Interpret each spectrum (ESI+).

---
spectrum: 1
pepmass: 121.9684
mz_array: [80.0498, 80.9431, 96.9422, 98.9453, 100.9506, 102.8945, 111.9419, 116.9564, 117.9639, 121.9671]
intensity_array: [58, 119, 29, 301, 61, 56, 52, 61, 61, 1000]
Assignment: Reads as inorganic or metal-containing ion. A better scan would help confirm this. (p = 0.78). Observed at 262 s.

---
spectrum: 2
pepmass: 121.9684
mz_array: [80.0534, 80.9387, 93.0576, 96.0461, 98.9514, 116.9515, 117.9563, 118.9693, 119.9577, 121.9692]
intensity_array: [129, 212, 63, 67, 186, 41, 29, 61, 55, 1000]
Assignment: Reads as inorganic or metal-containing ion. (p = 0.80). Observed at 265 s.

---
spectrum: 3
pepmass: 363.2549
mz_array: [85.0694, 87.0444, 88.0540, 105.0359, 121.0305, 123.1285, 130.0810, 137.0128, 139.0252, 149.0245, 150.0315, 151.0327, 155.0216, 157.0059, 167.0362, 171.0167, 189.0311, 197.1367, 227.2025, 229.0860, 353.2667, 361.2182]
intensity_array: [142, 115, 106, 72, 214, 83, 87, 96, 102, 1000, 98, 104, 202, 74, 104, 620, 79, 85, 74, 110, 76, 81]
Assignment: [M+H]+ of C22H34O4; a weak lead is Diheptyl phthalate, CCCCCCCOC(=O)c1ccccc1C(=O)OCCCCCCC or something close to it. (p = 0.52). Observed at 265 s.
Structure candidates for C22H34O4 [M+H]+, most likely first: Diheptyl phthalate, CCCCCCCOC(=O)c1ccccc1C(=O)OCCCCCCC: 24%; 2-(12-methyltridecoxycarbonyl)benzoic acid, CC(C)CCCCCCCCCCCOC(=O)c1ccccc1C(=O)O: 7%; 2-(11-methyltridecoxycarbonyl)benzoic acid, CCC(C)CCCCCCCCCCOC(=O)c1ccccc1C(=O)O: 5%; Diisoheptyl phthalate, CC(C)CCCCOC(=O)c1ccccc1C(=O)OCCCCC(C)C: 3%; none of these: 61%
Annotated peaks: m/z 87.0444 C4H7O2+; m/z 121.0305 C7H5O2+; m/z 149.0245 C8H5O3+; m/z 227.2025 C14H27O2+ loss of C8H8O2

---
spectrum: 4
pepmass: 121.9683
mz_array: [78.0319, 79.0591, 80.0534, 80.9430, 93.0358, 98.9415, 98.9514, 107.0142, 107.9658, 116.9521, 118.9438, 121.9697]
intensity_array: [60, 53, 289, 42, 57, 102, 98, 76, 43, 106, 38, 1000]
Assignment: Reads as inorganic or metal-containing ion. A better scan would help confirm this. (p = 0.78). Observed at 266 s.

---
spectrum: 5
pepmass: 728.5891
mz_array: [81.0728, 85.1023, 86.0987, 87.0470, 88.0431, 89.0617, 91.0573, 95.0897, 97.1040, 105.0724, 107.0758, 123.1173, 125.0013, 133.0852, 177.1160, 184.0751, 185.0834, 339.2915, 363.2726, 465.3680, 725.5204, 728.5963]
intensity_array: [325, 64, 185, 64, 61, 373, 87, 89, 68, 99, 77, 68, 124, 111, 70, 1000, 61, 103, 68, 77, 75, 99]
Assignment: No annotation. Observed at 271 s.

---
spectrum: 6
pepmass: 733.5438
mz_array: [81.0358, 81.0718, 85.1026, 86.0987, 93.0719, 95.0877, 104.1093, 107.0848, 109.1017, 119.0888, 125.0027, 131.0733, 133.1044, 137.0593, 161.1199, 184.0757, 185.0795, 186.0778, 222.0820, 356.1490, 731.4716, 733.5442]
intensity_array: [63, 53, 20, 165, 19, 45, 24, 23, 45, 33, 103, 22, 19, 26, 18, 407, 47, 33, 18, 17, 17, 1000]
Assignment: Unknown. Observed at 272 s.

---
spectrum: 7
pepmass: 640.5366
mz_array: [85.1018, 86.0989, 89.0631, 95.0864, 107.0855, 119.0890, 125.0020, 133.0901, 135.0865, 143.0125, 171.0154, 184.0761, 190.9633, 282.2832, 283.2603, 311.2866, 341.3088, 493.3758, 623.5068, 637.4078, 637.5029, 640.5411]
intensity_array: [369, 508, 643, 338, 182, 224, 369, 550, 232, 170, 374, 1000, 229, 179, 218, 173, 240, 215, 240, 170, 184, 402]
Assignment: Neutral losses: NH3 to 623.5068. Observed at 275 s.

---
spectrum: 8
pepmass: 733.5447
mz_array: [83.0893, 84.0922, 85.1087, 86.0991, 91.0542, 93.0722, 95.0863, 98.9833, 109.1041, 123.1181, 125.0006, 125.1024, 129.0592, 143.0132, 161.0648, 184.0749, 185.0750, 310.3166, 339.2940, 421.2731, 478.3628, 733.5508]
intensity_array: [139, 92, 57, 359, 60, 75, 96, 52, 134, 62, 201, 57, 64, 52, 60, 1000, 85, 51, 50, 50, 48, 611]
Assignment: Unassigned. Observed at 276 s.

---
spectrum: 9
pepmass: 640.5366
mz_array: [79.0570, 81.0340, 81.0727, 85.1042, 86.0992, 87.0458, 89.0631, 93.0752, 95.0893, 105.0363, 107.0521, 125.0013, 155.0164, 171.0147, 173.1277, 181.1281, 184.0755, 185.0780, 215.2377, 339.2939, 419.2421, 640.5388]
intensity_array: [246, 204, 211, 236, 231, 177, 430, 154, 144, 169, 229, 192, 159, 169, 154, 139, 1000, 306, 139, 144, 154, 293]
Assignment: No confident match or formula. Observed at 276 s.

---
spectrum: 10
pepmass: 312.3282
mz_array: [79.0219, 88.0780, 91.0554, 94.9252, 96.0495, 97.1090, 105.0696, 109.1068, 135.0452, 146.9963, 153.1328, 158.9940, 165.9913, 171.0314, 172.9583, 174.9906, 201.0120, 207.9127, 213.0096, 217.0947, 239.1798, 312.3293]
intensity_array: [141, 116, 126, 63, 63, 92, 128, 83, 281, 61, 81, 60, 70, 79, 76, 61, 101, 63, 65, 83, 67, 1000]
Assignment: Ion formula probably C20H42NO+. A better scan would help confirm this. Observed at 278 s.

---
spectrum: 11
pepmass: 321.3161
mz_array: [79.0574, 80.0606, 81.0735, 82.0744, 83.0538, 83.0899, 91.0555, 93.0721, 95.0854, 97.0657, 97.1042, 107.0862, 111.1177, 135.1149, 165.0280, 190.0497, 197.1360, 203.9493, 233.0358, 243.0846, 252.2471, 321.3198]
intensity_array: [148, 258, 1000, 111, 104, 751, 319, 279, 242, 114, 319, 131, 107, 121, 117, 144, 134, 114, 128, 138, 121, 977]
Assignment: No annotation. Observed at 280 s.

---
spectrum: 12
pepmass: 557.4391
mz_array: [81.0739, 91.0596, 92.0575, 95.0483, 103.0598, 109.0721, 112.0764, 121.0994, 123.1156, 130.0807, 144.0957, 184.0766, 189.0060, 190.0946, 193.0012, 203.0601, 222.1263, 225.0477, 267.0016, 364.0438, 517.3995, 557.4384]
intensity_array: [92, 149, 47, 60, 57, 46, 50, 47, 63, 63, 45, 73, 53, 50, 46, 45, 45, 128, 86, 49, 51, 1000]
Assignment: No annotation. Observed at 282 s.

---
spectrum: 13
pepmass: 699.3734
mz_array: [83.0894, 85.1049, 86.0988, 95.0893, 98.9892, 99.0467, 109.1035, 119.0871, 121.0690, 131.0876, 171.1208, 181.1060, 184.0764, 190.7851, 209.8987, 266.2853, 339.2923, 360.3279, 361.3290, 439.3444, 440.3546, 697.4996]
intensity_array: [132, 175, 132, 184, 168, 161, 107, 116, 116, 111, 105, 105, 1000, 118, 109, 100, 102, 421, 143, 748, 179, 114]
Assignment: Candidate ion formulas, none certain: C41H52FN4O3S+ (score 0.34, explains 67%). Observed at 286 s.

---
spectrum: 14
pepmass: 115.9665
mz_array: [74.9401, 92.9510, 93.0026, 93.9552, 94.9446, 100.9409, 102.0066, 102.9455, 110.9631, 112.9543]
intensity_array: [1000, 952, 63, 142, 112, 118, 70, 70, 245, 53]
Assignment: Reads as inorganic or metal-containing ion. (p = 0.80). Observed at 287 s.

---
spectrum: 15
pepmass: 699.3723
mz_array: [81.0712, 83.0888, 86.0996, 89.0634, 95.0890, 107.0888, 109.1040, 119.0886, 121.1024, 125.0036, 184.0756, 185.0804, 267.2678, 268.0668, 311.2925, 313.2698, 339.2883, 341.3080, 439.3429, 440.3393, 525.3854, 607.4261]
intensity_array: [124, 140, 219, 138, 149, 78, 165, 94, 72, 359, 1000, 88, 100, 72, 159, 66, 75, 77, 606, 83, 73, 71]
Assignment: Candidate ion formulas, none certain: C43H50F3N2O3+ (score 0.84, explains 76%). If right, neutral C43H49F3N2O3, [M+H]+. Assuming C43H50F3N2O3+: main product ions: 341.3080 C21H41O3+, 313.2698 C20H35F2+, 311.2925 C20H39O2+, 267.2678 C18H35O+, 119.0886 C6H12FO+, 81.0712 C6H9+. Observed at 291 s.

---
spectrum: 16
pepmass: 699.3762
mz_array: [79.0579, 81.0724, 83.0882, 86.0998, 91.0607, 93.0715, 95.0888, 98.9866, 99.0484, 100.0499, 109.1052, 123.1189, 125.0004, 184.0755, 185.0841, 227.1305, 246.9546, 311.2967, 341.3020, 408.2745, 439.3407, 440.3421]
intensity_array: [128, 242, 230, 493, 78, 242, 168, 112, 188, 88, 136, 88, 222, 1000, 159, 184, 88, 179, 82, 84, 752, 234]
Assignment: Unknown. Observed at 292 s.

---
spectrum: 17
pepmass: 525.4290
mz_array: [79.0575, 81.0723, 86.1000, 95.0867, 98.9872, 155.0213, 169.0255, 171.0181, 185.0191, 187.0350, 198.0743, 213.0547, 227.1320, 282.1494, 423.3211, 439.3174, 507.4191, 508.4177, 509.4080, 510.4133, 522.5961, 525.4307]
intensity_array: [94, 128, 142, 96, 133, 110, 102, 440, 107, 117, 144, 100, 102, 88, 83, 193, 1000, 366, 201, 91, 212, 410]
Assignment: Neutral losses: H2O to 507.4191. Observed at 294 s.

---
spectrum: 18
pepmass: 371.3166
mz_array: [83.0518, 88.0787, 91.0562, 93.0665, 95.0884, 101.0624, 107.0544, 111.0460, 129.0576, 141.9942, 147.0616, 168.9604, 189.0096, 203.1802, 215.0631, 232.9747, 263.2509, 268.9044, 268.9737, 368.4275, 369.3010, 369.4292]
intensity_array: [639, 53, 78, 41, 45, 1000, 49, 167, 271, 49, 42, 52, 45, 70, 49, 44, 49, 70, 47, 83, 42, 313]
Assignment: Ion formula probably C22H43O4+. Much of the strong signal is not assigned to this ion. Observed at 295 s.

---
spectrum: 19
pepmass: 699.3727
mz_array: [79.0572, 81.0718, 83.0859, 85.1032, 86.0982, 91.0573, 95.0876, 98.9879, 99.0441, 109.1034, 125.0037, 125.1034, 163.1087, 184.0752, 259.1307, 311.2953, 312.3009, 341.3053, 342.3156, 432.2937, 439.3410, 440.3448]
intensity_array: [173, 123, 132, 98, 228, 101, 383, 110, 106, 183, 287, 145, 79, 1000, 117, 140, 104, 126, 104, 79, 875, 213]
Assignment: No annotation. Observed at 296 s.

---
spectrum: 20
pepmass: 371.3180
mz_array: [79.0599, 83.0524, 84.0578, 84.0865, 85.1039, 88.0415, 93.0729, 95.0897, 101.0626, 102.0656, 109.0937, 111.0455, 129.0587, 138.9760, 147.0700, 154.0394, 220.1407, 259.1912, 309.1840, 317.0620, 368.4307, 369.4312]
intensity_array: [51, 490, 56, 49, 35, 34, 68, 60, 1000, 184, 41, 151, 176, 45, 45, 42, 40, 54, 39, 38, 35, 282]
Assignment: Ion formula probably C22H43O4+. Much of the strong signal is not assigned to this ion. Observed at 297 s.

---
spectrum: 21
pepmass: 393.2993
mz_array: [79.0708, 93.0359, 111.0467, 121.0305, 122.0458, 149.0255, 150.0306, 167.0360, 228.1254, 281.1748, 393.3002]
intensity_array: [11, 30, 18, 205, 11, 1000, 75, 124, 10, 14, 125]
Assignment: Ion formula probably C22H42NaO4+. This ion alone may not settle the call. Much of the strong signal is not assigned to this ion. Observed at 298 s.

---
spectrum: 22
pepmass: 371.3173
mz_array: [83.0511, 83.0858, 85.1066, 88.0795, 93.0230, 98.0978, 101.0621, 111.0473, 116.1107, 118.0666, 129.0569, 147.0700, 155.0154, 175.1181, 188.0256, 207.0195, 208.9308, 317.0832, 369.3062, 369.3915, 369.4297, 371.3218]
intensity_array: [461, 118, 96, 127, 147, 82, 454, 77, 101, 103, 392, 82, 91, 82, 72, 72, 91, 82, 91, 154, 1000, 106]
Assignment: Ion formula probably C22H43O4+. A better scan would help confirm this. Much of the strong signal is not assigned to this ion. Observed at 299 s.

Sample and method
The study covers: Mus musculus, Leishmania major
Instrument: maXis
Project: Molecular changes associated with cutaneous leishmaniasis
